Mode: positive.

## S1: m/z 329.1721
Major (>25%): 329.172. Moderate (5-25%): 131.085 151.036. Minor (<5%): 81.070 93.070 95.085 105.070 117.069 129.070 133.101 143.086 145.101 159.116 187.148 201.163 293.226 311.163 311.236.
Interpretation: Ion C18H26NaO4+, likely [M+Na]+ of C18H26O4; structure open. Elutes at 312 s.
Peak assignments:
  329.172 = C18H26NaO4+ precursor
  201.163 = C15H21+
  187.148 = C14H19+
  159.116 = C12H15+
  151.036 = C6H8NaO3+
  145.101 = C11H13+
  143.086 = C11H11+
  133.101 = C10H13+
  131.085 = C10H11+
  129.070 = C10H9+
  117.069 = C9H9+
  105.070 = C8H9+
  95.085 = C7H11+
  93.070 = C7H9+
  81.070 = C6H9+

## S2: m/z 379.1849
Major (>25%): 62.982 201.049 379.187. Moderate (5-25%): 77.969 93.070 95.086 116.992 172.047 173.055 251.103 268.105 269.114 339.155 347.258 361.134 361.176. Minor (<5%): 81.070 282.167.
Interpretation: Small ions: 173.055 C6H9N2O4+, 95.086 C7H11+, 93.070 C7H9+, 81.070 C6H9+. Elutes at 303 s.

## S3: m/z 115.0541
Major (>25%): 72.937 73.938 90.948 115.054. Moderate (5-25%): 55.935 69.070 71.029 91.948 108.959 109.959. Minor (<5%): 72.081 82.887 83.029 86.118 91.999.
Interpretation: Ion formula probably C9H7+. This ion alone may not settle the call. Much of the strong signal is not assigned to this ion. Elutes at 314 s.

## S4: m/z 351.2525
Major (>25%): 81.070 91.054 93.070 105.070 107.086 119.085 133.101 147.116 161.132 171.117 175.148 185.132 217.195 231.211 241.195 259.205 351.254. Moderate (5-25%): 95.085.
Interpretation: Likely the lipid MG 18:4 (C21H34O4, [M+H]+). Elutes at 300 s.
Peak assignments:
  351.254 = C21H35O4+ precursor
  259.205 = C18H27O+
  241.195 = C18H25+
  231.211 = C17H27+
  217.195 = C16H25+
  185.132 = C14H17+
  175.148 = C13H19+
  171.117 = C13H15+
  161.132 = C12H17+
  147.116 = C11H15+
  133.101 = C10H13+
  119.085 = C9H11+
  107.086 = C8H11+
  105.070 = C8H9+
  95.085 = C7H11+
  93.070 = C7H9+
  91.054 = C7H7+
  81.070 = C6H9+

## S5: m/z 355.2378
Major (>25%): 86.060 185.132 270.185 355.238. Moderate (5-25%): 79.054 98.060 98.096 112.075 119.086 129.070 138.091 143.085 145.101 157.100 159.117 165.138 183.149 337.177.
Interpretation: Ion formula probably C22H31N2O2+. Elutes at 290 s.
Peak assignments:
  355.238 = C22H31N2O2+ precursor
  270.185 = C18H24NO+
  185.132 = C14H17+
  183.149 = C10H19N2O+
  165.138 = C10H17N2+
  159.117 = C12H15+
  157.100 = C12H13+
  145.101 = C11H13+
  143.085 = C11H11+
  138.091 = C8H12NO+
  129.070 = C10H9+
  119.086 = C9H11+
  112.075 = C6H10NO+
  98.096 = C6H12N+
  98.060 = C5H8NO+
  86.060 = C4H8NO+
  79.054 = C6H7+

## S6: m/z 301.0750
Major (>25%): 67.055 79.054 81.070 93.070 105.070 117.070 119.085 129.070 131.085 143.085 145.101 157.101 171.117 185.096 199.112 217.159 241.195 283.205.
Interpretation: Ion formula probably C18H15NaOP+. This ion alone may not settle the call. Elutes at 291 s.

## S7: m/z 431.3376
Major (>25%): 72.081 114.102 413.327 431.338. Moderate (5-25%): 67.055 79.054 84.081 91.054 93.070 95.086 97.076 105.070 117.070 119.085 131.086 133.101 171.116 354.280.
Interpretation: Ion C25H43N4O2+, likely [M+H]+ of C25H42N4O2; structure open. Elutes at 308 s.
Peak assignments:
  431.338 = C25H43N4O2+ precursor
  413.327 = C25H41N4O+
  133.101 = C10H13+
  131.086 = C10H11+
  119.085 = C9H11+
  117.070 = C9H9+
  114.102 = C5H12N3+
  105.070 = C8H9+
  97.076 = C5H9N2+
  95.086 = C7H11+
  93.070 = C7H9+
  91.054 = C7H7+
  84.081 = C5H10N+
  79.054 = C6H7+
  72.081 = C4H10N+
  67.055 = C5H7+

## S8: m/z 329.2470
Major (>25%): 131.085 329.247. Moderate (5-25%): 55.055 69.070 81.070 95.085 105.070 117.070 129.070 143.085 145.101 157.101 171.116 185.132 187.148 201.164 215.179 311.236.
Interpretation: Likely the lipid FA 22:5;O (C22H34O3, [M+H-H2O]+). Elutes at 293 s.
Peak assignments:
  329.247 = C22H33O2+ precursor
  311.236 = C22H31O+
  215.179 = C16H23+
  201.164 = C15H21+
  187.148 = C14H19+
  185.132 = C14H17+
  171.116 = C13H15+
  157.101 = C12H13+
  145.101 = C11H13+
  143.085 = C11H11+
  131.085 = C10H11+
  129.070 = C10H9+
  117.070 = C9H9+
  105.070 = C8H9+
  95.085 = C7H11+
  81.070 = C6H9+
  69.070 = C5H9+
  55.055 = C4H7+

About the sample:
Source given for the study: environmental samples
Acquired on: Q Exactive
Study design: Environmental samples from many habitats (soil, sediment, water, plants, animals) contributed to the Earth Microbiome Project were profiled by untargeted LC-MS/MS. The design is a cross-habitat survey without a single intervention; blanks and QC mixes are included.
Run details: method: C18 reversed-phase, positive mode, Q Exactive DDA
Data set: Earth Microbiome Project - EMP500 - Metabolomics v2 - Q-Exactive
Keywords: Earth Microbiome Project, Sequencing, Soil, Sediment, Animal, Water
